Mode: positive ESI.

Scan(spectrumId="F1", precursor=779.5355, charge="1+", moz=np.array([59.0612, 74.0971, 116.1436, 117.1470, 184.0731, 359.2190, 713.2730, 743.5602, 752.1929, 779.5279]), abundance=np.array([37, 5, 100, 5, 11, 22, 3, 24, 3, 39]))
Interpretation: Neutral losses: HCl to 743.5602. By mass alone: 116.1436 C7H18N+, 59.0612 C2H7N2+. No confident formula. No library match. tR 571 s.

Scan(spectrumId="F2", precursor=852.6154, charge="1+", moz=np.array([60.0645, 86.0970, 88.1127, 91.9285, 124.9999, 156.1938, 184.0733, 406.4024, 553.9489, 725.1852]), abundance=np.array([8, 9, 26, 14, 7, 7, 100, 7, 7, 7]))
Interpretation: By mass alone: 88.1127 C5H14N+, 86.0970 C5H12N+. No confident formula. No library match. tR 577 s.

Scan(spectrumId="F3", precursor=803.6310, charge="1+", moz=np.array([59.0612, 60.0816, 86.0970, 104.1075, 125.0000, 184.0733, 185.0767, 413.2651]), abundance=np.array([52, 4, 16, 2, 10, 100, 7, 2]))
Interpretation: By mass alone: 86.0970 C5H12N+, 59.0612 C2H7N2+. No confident formula. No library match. tR 577 s.

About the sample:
Organism or sample type: Homo sapiens
Preparation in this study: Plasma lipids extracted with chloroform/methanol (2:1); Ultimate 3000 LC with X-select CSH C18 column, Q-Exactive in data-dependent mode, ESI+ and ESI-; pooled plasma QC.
Material: plasma
Extract: chloroform/methanol (2:1)
Study: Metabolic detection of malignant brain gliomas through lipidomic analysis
